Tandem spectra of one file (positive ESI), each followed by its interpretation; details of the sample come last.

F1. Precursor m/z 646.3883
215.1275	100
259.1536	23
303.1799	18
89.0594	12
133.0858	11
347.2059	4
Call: Unassigned. Retention time: 365 s.

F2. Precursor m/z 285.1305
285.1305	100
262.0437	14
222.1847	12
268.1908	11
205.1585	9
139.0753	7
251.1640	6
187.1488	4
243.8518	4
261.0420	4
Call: No confident match or formula. Retention time: 270 s.

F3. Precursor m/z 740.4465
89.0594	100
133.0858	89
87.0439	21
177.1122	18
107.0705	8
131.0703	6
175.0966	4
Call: Unassigned. Retention time: 269 s.

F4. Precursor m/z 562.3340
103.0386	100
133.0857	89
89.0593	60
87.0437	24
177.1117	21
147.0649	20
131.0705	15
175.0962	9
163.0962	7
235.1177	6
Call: Formula candidates: C29H49NNaO8+ (78% of fragment height). Retention time: 234 s.

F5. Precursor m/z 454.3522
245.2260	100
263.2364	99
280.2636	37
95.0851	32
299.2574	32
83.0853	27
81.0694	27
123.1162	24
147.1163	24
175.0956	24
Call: Tentative composition C26H48NO5+. Confidence 0.55. Retention time: 551 s.
Peaks:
- 81.0694: C6H9+
- 83.0853: C6H11+
- 95.0851: C7H11+
- 123.1162: C9H15+
- 147.1163: C11H15+
- 175.0956: C8H15O4+
- 245.2260: C18H29+
- 263.2364: C18H31O+
- 280.2636: C18H34NO+
- 299.2574: C18H35O3+

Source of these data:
Mass spectrometer: LTQ Orbitrap Elite
Study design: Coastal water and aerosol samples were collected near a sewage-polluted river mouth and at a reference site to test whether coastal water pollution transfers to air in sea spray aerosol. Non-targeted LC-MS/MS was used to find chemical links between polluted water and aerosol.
Run type: blank
Data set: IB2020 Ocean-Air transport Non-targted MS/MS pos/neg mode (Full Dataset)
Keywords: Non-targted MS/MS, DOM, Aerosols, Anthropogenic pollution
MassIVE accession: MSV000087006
